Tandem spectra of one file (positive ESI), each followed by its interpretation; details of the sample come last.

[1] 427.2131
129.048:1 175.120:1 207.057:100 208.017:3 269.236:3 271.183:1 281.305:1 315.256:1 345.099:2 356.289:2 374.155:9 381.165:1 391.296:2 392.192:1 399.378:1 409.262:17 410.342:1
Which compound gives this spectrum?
C23H28FN4O3+; most likely C23H27FN4O3 as [M+H]+. No structure assigned. (p = 0.71). RT = 3.1 min.
Candidates for C23H27FN4O3 [M+H]+, with the chance of each: 0.11 Paliperidone, Cc1nc2n(c(=O)c1CCN1CCC(c3noc4cc(F)ccc34)CC1)CCCC2O | 0.89 something else
Peak assignments: 207.057: C10H8FN2O2+

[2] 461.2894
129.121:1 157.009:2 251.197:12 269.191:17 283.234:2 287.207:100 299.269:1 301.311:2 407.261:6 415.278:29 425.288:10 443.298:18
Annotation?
The ion is C27H41O6+. This scan alone may not settle the call. Some main peaks are unassigned, so the spectrum may be mixed. RT = 3.1 min

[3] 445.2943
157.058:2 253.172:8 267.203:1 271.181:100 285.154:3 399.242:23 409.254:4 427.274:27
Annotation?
The ion is C27H41O5+. This scan alone may not settle the call. Some main peaks are unassigned, so the spectrum may be mixed. RT = 3.1 min

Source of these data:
Source: Homo sapiens
Acquired on: LTQ Velos ETD
This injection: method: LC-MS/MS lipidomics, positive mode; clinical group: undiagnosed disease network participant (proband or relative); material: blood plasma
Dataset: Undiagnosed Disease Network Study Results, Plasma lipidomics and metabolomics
